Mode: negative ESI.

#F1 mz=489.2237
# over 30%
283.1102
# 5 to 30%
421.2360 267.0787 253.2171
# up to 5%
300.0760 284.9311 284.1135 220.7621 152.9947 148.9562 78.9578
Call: Ion formula probably C21H39NaO9P-. This ion alone may not settle the call. The spectrum may be mixed. Retention time: 10.8 min. Collision energy 40.

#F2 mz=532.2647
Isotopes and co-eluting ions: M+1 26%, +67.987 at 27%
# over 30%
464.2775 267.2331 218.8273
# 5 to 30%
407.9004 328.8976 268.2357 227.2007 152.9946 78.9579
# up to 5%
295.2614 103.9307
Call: Tentatively the lipid LPE 17:1 (C22H44NO7P, [M-H+HCOONa]-). This ion alone may not settle the call. (p = 0.53). Retention time: 10.8 min. Collision energy 40.
Assigned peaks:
- 267.2331 = C17H31O2-
- 227.2007 = C14H27O2-
- 78.9579 = O3P-

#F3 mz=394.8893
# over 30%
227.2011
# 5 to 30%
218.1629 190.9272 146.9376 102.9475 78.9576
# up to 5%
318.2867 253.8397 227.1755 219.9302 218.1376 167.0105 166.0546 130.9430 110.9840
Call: Reads as inorganic or metal-containing ion. This scan alone may not settle the call. (p = 0.78) The spectrum may be mixed. Retention time: 10.8 min. Collision energy 40.

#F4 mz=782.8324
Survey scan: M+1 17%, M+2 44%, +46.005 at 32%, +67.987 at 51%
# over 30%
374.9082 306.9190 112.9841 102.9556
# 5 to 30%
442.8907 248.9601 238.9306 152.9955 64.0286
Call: Reads as salt cluster ion (C11H11O22ClNa11-). (p = 0.78). Retention time: 10.8 min. Collision energy 40.

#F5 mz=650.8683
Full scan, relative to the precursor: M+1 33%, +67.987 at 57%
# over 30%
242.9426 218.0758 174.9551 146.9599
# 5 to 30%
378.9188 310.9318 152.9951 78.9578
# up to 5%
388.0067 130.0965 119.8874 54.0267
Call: Reads as inorganic or metal-containing ion. (p = 0.80). Retention time: 10.8 min. Collision energy 40.

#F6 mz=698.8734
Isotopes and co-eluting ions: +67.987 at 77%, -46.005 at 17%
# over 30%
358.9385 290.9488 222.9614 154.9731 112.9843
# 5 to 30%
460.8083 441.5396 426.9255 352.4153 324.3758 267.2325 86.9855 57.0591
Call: Reads as inorganic or metal-containing ion. (p = 0.80). Retention time: 10.8 min. Collision energy 40.

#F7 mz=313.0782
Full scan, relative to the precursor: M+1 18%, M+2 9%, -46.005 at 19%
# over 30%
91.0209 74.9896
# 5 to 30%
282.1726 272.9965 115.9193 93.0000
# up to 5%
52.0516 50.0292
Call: Tentative formulas, best first: C14H12F3N2O3- 0.22. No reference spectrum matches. Retention time: 10.8 min. Collision energy 40.

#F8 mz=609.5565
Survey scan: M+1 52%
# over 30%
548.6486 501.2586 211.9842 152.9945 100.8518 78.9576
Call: Reads as inorganic or metal-containing ion. (p = 0.65). Retention time: 10.8 min. Collision energy 40.

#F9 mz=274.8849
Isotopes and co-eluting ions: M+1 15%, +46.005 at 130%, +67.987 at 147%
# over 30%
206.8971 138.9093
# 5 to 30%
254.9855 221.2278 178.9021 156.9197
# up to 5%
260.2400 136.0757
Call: Reads as inorganic or metal-containing ion. (p = 0.80). Retention time: 10.8 min. Collision energy 40.

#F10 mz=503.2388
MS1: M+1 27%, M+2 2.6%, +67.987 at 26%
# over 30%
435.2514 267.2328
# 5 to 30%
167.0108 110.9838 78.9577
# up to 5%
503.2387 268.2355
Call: Likely the lipid LPA 18:1 (C21H41O7P, [M-H+HCOONa]-). This ion alone may not settle the call. (p = 0.73). Retention time: 10.8 min. Collision energy 40.
Assigned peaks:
- 503.2387 = precursor
- 267.2328 = C17H31O2-
- 78.9577 = O3P-

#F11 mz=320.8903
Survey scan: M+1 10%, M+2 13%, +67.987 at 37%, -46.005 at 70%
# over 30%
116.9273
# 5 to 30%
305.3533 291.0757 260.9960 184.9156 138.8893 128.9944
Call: Reads as inorganic or metal-containing ion. This scan alone may not settle the call. (p = 0.78). Retention time: 10.8 min. Collision energy 40.

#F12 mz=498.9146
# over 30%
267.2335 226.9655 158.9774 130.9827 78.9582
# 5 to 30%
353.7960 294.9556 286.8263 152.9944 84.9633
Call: Reads as inorganic or metal-containing ion. (p = 0.80) The spectrum may be mixed. Retention time: 10.8 min. Collision energy 40.

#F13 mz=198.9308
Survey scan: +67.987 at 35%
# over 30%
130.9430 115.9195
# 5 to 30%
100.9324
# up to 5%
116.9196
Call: Reads as inorganic or metal-containing ion. (p = 0.80). Retention time: 10.8 min. Collision energy 40.

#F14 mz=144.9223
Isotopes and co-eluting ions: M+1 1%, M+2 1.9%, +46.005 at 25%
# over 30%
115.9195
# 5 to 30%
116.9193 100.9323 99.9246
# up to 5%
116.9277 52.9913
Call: Reads as iron adduct ion (FeC2HO4-). (p = 0.96). Retention time: 10.8 min. Collision energy 40.

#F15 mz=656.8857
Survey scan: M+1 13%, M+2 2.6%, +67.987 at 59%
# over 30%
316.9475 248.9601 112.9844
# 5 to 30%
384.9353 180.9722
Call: Reads as inorganic or metal-containing ion. (p = 0.80). Retention time: 10.8 min. Collision energy 40.

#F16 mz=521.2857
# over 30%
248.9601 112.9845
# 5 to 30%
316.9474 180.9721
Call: Ion formula probably C25H46O9P-. Much of the strong signal is not assigned to this ion. The spectrum may be mixed. Retention time: 10.8 min. Collision energy 40.

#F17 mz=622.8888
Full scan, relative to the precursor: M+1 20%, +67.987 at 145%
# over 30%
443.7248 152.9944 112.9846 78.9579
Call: Reads as inorganic or metal-containing ion. (p = 0.65). Retention time: 10.8 min. Collision energy 40.

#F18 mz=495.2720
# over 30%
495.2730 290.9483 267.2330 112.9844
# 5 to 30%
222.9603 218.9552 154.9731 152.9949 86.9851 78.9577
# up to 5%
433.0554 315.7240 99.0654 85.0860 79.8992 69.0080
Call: Ion formula C23H44O9P-; adduct and structure open. The spectrum may be mixed. Retention time: 10.8 min. Collision energy 40.

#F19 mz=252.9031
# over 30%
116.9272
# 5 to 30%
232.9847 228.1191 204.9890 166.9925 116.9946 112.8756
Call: Reads as inorganic or metal-containing ion. (p = 0.80) The spectrum may be mixed. Retention time: 10.8 min. Collision energy 40.

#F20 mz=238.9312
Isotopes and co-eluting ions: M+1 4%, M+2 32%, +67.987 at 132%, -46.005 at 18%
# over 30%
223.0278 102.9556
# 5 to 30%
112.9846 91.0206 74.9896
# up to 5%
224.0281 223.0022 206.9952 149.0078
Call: Reads as salt cluster ion (C3H3O6ClNa3-). (p = 0.93). Retention time: 10.8 min. Collision energy 40.

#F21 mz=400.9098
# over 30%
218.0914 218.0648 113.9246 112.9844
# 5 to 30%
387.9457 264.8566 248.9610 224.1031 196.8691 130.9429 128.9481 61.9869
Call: Reads as inorganic or metal-containing ion. (p = 0.80) The spectrum may be mixed. Retention time: 10.8 min. Collision energy 40.

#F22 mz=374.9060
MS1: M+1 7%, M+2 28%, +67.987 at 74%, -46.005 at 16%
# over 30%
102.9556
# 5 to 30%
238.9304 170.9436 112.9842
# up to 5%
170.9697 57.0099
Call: Reads as salt cluster ion (C5H5O10ClNa5-). (p = 0.97). Retention time: 10.8 min. Collision energy 40.

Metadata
Organism or sample type: Edwardsiella tarda
Mass spectrometer: Agilent 6470A
Medium: M9 minimal medium
Material: Bacterial cells
Treatment: exogenous L-arginine
Time: 5 h
Strain: ATCC 15947
Sample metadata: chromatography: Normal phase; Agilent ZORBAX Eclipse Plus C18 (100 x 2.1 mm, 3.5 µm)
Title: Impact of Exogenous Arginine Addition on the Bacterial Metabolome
